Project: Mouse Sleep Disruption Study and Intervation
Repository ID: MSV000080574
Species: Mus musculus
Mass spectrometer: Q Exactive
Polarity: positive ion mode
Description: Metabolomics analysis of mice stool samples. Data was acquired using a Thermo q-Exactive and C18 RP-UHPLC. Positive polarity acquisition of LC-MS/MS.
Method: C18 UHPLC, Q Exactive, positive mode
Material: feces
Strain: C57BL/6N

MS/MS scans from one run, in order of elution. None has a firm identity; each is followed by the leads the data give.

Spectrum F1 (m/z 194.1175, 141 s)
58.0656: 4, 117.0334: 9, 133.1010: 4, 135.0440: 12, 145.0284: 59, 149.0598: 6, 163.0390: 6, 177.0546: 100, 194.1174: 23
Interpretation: Tentative composition C11H16NO2+. Much of the strong signal is not assigned to this ion.

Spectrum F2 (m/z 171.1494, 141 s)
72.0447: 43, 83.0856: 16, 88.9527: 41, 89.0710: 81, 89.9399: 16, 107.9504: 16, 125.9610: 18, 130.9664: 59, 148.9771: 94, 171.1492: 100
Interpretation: Tentative composition C9H19N2O+. Much of the strong signal is not assigned to this ion.

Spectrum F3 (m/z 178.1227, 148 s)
58.0656: 21 = C3H8N+, 91.0542: 12 = C7H7+ (C4H9NO lost), 117.0335: 6, 119.0491: 49 = C8H7O+ (C3H9N lost), 120.0525: 5, 128.9509: 2, 145.0284: 19, 146.0318: 3, 149.0597: 3, 178.1227: 100 = precursor
Interpretation: Ion C11H16NO+, likely [M]+ of C11H16NO; structure open. This scan alone may not settle the call.
Possible structures for C11H16NO [M]+ (probability): 0.23 (3-formylphenyl)methyl-trimethylazanium, C[N+](C)(C)Cc1cccc(C=O)c1 | 0.13 trimethyl(phenacyl)azanium, C[N+](C)(C)CC(=O)c1ccccc1 | 0.08 (2-formylphenyl)methyl-trimethylazanium, C[N+](C)(C)Cc1ccccc1C=O | 0.03 (4-formylphenyl)methyl-trimethylazanium, C[N+](C)(C)Cc1ccc(C=O)cc1 | 0.53 not listed

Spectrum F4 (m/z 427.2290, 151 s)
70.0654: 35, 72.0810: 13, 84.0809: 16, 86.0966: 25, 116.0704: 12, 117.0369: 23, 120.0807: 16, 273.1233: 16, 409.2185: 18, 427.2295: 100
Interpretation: Mass differences fit H2O to 409.2185. Small ions: 120.0807 C8H10N+, 116.0704 C5H10NO2+, 86.0966 C5H12N+, 84.0809 C5H10N+, 72.0810 C4H10N+, 70.0654 C4H8N+. Often a marker: 120.0807 (phenylalanine immonium), 86.0966 (leucine or isoleucine immonium), 84.0809 (lysine or pipecolate immonium); isomers are possible.

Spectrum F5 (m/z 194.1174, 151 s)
58.0656: 15 = C3H8N+, 124.1122: 5 = C8H14N+ (C3H2O2 lost), 135.0440: 42 = C8H7O2+ (C3H9N lost), 136.0474: 5, 138.1277: 10 = C9H16N+ (C2O2 lost), 145.0285: 22, 152.1069: 5 = C9H14NO+ (C2H2O lost), 166.1225: 5 = C10H16NO+ (CO lost), 177.0547: 41, 194.1175: 100 = precursor
Interpretation: Tentative composition C11H16NO2+.
Possible structures for C11H16NO2 [M]+ (probability): 0.16 (4-carboxyphenyl)methyl-trimethylazanium, C[N+](C)(C)Cc1ccc(C(=O)O)cc1 | 0.84 not listed

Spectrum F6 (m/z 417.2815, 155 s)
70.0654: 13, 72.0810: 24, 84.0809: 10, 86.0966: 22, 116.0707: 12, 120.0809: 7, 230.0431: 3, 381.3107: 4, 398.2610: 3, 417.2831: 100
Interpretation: Small ions: 120.0809 C8H10N+, 116.0707 C5H10NO2+, 86.0966 C5H12N+, 84.0809 C5H10N+, 72.0810 C4H10N+, 70.0654 C4H8N+. Often a marker: 120.0809 (phenylalanine immonium), 86.0966 (leucine or isoleucine immonium), 84.0809 (lysine or pipecolate immonium); isomers are possible.

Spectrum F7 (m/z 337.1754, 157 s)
124.0757: 9 = C7H10NO+, 136.0756: 9 = C8H10NO+, 164.0706: 100 = C9H10NO2+, 165.0742: 10, 182.0812: 91 = C9H12NO3+, 183.0846: 10
Interpretation: Ion C17H25N2O5+, likely [M+H]+ of C17H24N2O5; structure open. This scan alone may not settle the call.

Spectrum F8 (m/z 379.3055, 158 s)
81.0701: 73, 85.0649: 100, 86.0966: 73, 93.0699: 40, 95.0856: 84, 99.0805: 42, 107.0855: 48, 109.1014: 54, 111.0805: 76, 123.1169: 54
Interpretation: Small ions: 123.1169 C9H15+, 109.1014 C8H13+, 107.0855 C8H11+, 95.0856 C7H11+, 93.0699 C7H9+, 86.0966 C5H12N+, 81.0701 C6H9+. Often a marker: 86.0966 (leucine or isoleucine immonium); isomers are possible. Formula candidates: C21H39N4O2+ (100% of fragment height).

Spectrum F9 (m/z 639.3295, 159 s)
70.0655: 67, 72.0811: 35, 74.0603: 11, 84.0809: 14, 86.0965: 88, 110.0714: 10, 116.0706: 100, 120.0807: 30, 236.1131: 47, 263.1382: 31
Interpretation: Small ions: 120.0807 C8H10N+, 116.0706 C5H10NO2+, 86.0965 C5H12N+, 84.0809 C5H10N+, 74.0603 C3H8NO+, 72.0811 C4H10N+, 70.0655 C4H8N+. Often a marker: 120.0807 (phenylalanine immonium), 86.0965 (leucine or isoleucine immonium), 70.0655 (proline immonium); isomers are possible.

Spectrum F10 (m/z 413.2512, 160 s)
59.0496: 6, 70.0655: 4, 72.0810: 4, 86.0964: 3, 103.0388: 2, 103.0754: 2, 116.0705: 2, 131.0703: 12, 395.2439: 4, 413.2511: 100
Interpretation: Small ions: 116.0705 C5H10NO2+, 103.0388 C4H7O3+, 86.0964 C5H12N+, 72.0810 C4H10N+, 70.0655 C4H8N+, 59.0496 C3H7O+. Often a marker: 86.0964 (leucine or isoleucine immonium), 70.0655 (proline immonium); isomers are possible.

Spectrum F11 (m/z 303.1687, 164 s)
81.0699: 4 = C6H9+, 93.0699: 3, 116.0704: 4 = C5H10NO2+, 124.0757: 26 = C7H10NO+, 137.0597: 4, 180.1019: 100 = C10H14NO2+, 181.1051: 11, 243.1482: 6 = C15H19N2O+ (C2H4O2 lost), 257.1296: 5 = C15H17N2O2+ (C2H6O lost), 303.1687: 8 = precursor
Interpretation: Tentative composition C17H23N2O3+.

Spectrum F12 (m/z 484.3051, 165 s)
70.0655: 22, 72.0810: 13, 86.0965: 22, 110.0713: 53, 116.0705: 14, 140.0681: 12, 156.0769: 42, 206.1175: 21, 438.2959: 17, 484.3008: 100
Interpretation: Small ions: 116.0705 C5H10NO2+, 86.0965 C5H12N+, 72.0810 C4H10N+, 70.0655 C4H8N+. Often a marker: 86.0965 (leucine or isoleucine immonium), 70.0655 (proline immonium); isomers are possible.

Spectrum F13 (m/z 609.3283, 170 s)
70.0655: 31 = C4H8N+, 72.0810: 8 = C4H10N+, 86.0965: 31 = C5H12N+, 116.0707: 17 = C5H10NO2+, 223.1234: 24 = C15H15N2+, 305.1295: 16 = C19H17N2O2+, 343.1644: 47 = C19H23N2O4+, 344.1721: 100 = C16H26NO7+, 345.1752: 17, 609.3276: 24 = precursor
Interpretation: Ion C33H45N4O7+, likely [M+H]+ of C33H44N4O7; structure open. This scan alone may not settle the call.

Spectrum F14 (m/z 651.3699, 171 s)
70.0653: 24 = C4H8N+, 86.0965: 97 = C5H12N+, 116.0707: 61 = C5H10NO2+, 229.1548: 35, 264.1227: 100, 282.1334: 26, 311.1744: 42, 341.1859: 47, 359.1961: 28, 387.1913: 27 = C19H28N2NaO5+
Interpretation: Tentative composition C29H52N6NaO9+. This ion alone may not settle the call.

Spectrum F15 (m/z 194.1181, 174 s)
58.0656: 16 = C3H8N+, 59.0495: 4 = C3H7O+, 81.0700: 4 = C6H9+, 89.0597: 5, 135.0440: 48 = C8H7O2+ (C3H9N lost), 135.1163: 5 = C10H15+ (CHNO2 lost), 136.0473: 4, 145.0283: 15, 177.0546: 21, 194.1174: 100 = precursor
Interpretation: Tentative composition C11H16NO2+.
Possible structures for C11H16NO2 [M]+ (probability): 0.16 (4-carboxyphenyl)methyl-trimethylazanium, C[N+](C)(C)Cc1ccc(C(=O)O)cc1 | 0.84 not listed

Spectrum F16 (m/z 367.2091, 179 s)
59.0496: 46 = C3H7O+, 103.0753: 12 = C5H11O2+, 117.0909: 5 = C6H13O2+, 131.0703: 73 = C6H11O3+, 180.1017: 4, 189.1118: 4 = C9H17O4+, 233.1526: 8, 323.2072: 9, 349.1989: 7 = C18H30NaO5+ (H2O lost), 367.2093: 100 = precursor
Interpretation: Ion C18H32NaO6+, likely [M+Na]+ of C18H32O6; structure open. This ion alone may not settle the call.

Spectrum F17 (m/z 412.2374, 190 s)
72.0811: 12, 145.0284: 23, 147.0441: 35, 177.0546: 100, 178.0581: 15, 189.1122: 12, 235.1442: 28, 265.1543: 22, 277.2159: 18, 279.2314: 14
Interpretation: Small ions: 72.0811 C4H10N+.

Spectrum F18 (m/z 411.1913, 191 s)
95.0856: 9 = C7H11+, 145.0284: 21 = C9H5O2+, 147.0440: 37 = C9H7O2+, 177.0546: 100 = C10H9O3+, 178.0582: 11, 189.1121: 10 = C9H17O4+, 235.1441: 27 = C13H19N2O2+, 265.1541: 21 = C14H21N2O3+, 277.2158: 19, 279.2312: 13
Interpretation: Tentatively COc1cc(C=CC(=O)NCCCCNC(=O)C=Cc2ccc(O)cc2)ccc1O (C23H26N2O5, [M+H]+).
Possible structures for C23H26N2O5 [M+H]+ (probability): 0.70 COc1cc(C=CC(=O)NCCCCNC(=O)C=Cc2ccc(O)cc2)ccc1O | 0.04 Coumaroyl feruloylputrescine, COc1cc(C=CC(=O)N(CCCCN)C(=O)C=Cc2ccc(O)cc2)ccc1O | 0.26 not listed

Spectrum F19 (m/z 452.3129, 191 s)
70.0655: 13 = C4H8N+, 81.0701: 11 = C6H9+, 84.0809: 49 = C5H10N+, 86.0964: 16 = C5H12N+, 89.0597: 16, 99.0804: 7 = C6H11O+, 110.0714: 94 = C5H8N3+, 156.0770: 86 = C6H10N3O2+, 435.2845: 28 = C24H39N2O5+ (NH3 lost), 452.3132: 100 = precursor
Interpretation: Ion C24H42N3O5+, likely [M+H]+ of C24H41N3O5; structure open. This scan alone may not settle the call.

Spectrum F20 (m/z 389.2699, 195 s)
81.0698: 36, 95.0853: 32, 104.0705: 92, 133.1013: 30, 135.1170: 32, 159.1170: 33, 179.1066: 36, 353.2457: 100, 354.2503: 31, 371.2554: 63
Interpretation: Small ions: 159.1170 C12H15+, 135.1170 C10H15+, 133.1013 C10H13+, 104.0705 C4H10NO2+, 95.0853 C7H11+, 81.0698 C6H9+.

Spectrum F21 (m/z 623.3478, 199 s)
86.0963: 20 = C5H12N+, 299.1389: 48 = C17H19N2O3+, 301.1530: 15 = C17H21N2O3+, 343.1662: 20 = C19H23N2O4+, 373.1755: 23 = C20H25N2O5+, 466.2332: 100 = C26H32N3O5+, 467.2383: 48, 468.2486: 11 = C26H34N3O5+, 591.3190: 31 = C33H43N4O6+ (CH4O lost), 592.3177: 17
Interpretation: Ion C34H47N4O7+, likely [M+H]+ of C34H46N4O7; structure open.

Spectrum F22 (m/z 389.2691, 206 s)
81.0701: 36 = C6H9+, 95.0857: 37 = C7H11+, 107.0855: 27 = C8H11+, 145.1012: 23 = C11H13+, 157.1018: 24 = C12H13+, 159.1172: 25 = C12H15+, 211.1488: 25 = C16H19+, 335.2370: 36 = C24H31O+ (3 H2O lost), 353.2477: 100 = C24H33O2+ (2 H2O lost), 371.2580: 80 = C24H35O3+ (H2O lost)
Interpretation: Likely CC(CCC(=O)O)C1CCC2C3C(O)C(O)C4CC(O)CCC4(C)C3CC(O)C12C or a close isomer (C24H40O6, [M+H-2H2O]+). Likely class: Steroids and steroid derivatives.
Possible structures (probability): 0.11 3beta,7alpha,12alpha-Trihydroxychol-5-en-24-oic Acid, CC(CCC(=O)O)C1CCC2C3C(O)C=C4CC(O)CCC4(C)C3CC(O)C12C as [M+H-H2O]+ | 0.05 CC(CCC(=O)O)C1CCC2C3C(O)C(O)C4CC(O)CCC4(C)C3CC(O)C12C as [M+H-2H2O]+ | 0.04 CC(CCC(=O)O)C1CCC2C3C(=O)C(O)C4CC(O)CCC4(C)C3CCC12C as [M+H-H2O]+ | 0.80 not listed

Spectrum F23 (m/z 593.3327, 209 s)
70.0655: 9 = C4H8N+, 89.0595: 8, 130.0655: 7 = C9H8N+, 177.0541: 9 = C10H9O3+, 285.0743: 7, 301.1060: 9 = C17H17O5+, 337.2515: 9 = C24H33O+, 343.1644: 21 = C19H23N2O4+, 344.1726: 42 = C19H24N2O4+•, 593.3292: 100 = precursor
Interpretation: Tentative composition C33H45N4O6+. Likely class: Tetrapyrroles and derivatives. This scan alone may not settle the call.
Possible structures for C33H44N4O6 [M+H]+ (probability): 0.11 CCC1=C(C)C(Cc2[nH]c(C=C3N=C(CC4NC(=O)C(C)C4CC)C(C)=C3CCC(=O)O)c(CCC(=O)O)c2C)NC1=O (in silico) | 0.89 not listed

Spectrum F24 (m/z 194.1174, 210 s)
58.0656: 14 = C3H8N+, 59.0496: 2 = C3H7O+, 89.0597: 4, 107.0491: 3 = C7H7O+ (C4H9NO lost), 135.0440: 47 = C8H7O2+ (C3H9N lost), 135.1166: 4 = C10H15+ (CHNO2 lost), 136.0474: 4, 145.0284: 9, 177.0545: 15, 194.1175: 100 = precursor
Interpretation: Tentative composition C11H16NO2+.
Possible structures for C11H16NO2 [M]+ (probability): 0.16 (4-carboxyphenyl)methyl-trimethylazanium, C[N+](C)(C)Cc1ccc(C(=O)O)cc1 | 0.84 not listed

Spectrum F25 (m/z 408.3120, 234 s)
81.0700: 8 = C6H9+, 145.1012: 8 = C11H13+, 159.1168: 14 = C12H15+, 213.1638: 10 = C16H21+, 337.2522: 9 = C24H33O+ (H9NO3 lost), 353.2473: 10, 355.2631: 100 = C24H35O2+ (2 H2O + NH3 lost), 356.2664: 23, 373.2735: 29 = C24H37O3+ (H2O + NH3 lost), 374.2770: 8
Interpretation: [M+NH4]+ of C24H38O4; a weak lead is 7alpha-hydroxy-3-oxo-5beta-cholan-24-oate, CC(CCC(=O)O)C1CCC2C3C(O)CC4CC(=O)CCC4(C)C3CCC12C or something close to it.
Possible structures for C24H38O4 [M+NH4]+ (probability): 0.30 Apocholic acid, CC(CCC(=O)O)C1CCC2=C3CCC4CC(O)CCC4(C)C3CC(O)C21C | 0.12 7alpha-hydroxy-3-oxo-5beta-cholan-24-oate, CC(CCC(=O)O)C1CCC2C3C(O)CC4CC(=O)CCC4(C)C3CCC12C | 0.58 not listed

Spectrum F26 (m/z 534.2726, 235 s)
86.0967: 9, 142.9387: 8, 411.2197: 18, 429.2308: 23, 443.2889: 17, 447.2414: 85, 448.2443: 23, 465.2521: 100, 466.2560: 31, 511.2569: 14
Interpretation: Small ions: 86.0967 C5H12N+. Formula candidates: C25H44NO9S+ (85% of fragment height).

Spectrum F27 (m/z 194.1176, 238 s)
58.0656: 10 = C3H8N+, 121.1009: 3, 135.0440: 27 = C8H7O2+ (C3H9N lost), 145.0284: 5, 152.1070: 100 = C9H14NO+ (C2H2O lost), 153.1105: 11, 177.0546: 8, 180.1019: 76 = C10H14NO2+ (CH2 lost), 181.1054: 9, 194.1175: 97 = precursor
Interpretation: Tentative composition C11H16NO2+.

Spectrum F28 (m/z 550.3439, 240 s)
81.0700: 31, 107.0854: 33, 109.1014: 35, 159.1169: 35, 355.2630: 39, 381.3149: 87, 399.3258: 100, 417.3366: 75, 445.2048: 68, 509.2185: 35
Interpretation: The ion is C27H52NO8S+.

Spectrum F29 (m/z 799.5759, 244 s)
105.0703: 4 = C8H9+, 145.1007: 5 = C11H13+, 159.1171: 7 = C12H15+, 213.1640: 8 = C16H21+, 247.1689: 5 = C16H23O2+, 337.2508: 9 = C24H33O+, 355.2633: 100 = C24H35O2+, 356.2664: 24, 373.2735: 37 = C24H37O3+, 374.2772: 11
Interpretation: Tentative composition C48H79O9+. This ion alone may not settle the call.

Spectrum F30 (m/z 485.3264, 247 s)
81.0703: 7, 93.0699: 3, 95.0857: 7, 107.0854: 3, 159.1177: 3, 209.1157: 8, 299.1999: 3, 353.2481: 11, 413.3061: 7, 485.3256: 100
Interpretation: Small ions: 159.1177 C12H15+, 107.0854 C8H11+, 95.0857 C7H11+, 93.0699 C7H9+, 81.0703 C6H9+.

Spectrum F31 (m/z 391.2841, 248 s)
81.0701: 17 = C6H9+, 107.0855: 15 = C8H11+, 147.1168: 14 = C11H15+, 149.0234: 57 = C8H5O3+, 159.1170: 27 = C12H15+, 161.1325: 14 = C12H17+, 337.2523: 20 = C24H33O+ (3 H2O lost), 355.2632: 100 = C24H35O2+ (2 H2O lost), 356.2664: 26, 373.2739: 22 = C24H37O3+ (H2O lost)
Interpretation: Likely 12-Ketolithocholic acid, CC(CCC(=O)O)C1CCC2C3CCC4CC(O)CCC4(C)C3CC(=O)C12C or a close isomer (C24H38O4, [M+H]+). Likely class: Steroids and steroid derivatives.
Possible structures for C24H38O4 [M+H]+ (probability): 0.28 12-Ketolithocholic acid, CC(CCC(=O)O)C1CCC2C3CCC4CC(O)CCC4(C)C3CC(=O)C12C | 0.12 3beta-Hydroxy-11-oxo-5beta-cholan-24-oic Acid, CC(CCC(=O)O)C1CCC2C3CCC4CC(O)CCC4(C)C3C(=O)CC12C | 0.06 3alpha,7beta-Dihydroxy-5beta-chol-22-en-24-oic Acid, CC(C=CC(=O)O)C1CCC2C3C(O)CC4CC(O)CCC4(C)C3CCC12C | 0.05 7beta-Hydroxy-12-oxo-5beta-cholan-24-oic Acid, CC(CCC(=O)O)C1CCC2C3C(O)CC4CCCCC4(C)C3CC(=O)C12C | 0.49 not listed

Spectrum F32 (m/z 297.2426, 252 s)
67.0546: 48 = C5H7+, 69.0701: 23 = C5H9+, 81.0701: 89 = C6H9+, 83.0856: 22 = C6H11+, 95.0855: 100 = C7H11+, 109.1012: 64 = C8H13+, 121.1011: 39 = C9H13+, 123.1167: 24 = C9H15+, 232.9282: 42, 279.2308: 22 = C18H31O2+ (H2O lost)
Interpretation: A weak lead: FA 18:1;O2, C18H34O4, [M+H-H2O]+.

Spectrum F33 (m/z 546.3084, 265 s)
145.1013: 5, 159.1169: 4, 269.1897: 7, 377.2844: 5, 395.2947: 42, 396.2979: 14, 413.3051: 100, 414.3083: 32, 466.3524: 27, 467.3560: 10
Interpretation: The ion is C27H48NO8S+.

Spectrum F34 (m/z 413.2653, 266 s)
81.0701: 4 = C6H9+, 95.0856: 4 = C7H11+, 97.1012: 4 = C7H13+, 109.1013: 3 = C8H13+, 145.1012: 4 = C11H13+, 159.1170: 4 = C12H15+, 253.1945: 4 = C19H25+, 395.2939: 12, 396.2973: 4, 413.2639: 100 = precursor
Interpretation: Ion C24H38NaO4+, likely [M+Na]+ of C24H38O4; structure open.
Possible structures for C24H38O4 [M+Na]+ (probability): 0.09 12-Ketolithocholic acid, CC(CCC(=O)O)C1CCC2C3CCC4CC(O)CCC4(C)C3CC(=O)C12C | 0.06 CC(CCC(=O)O)C1CCC2C3CC(=O)C4CC(O)CCC4(C)C3CCC12C | 0.05 3a,7k-chenodeoxy-cholic-acid, CC(CCC(=O)O)C1CCC2C3C(=O)CC4CC(O)CCC4(C)C3CCC12C | 0.80 not listed
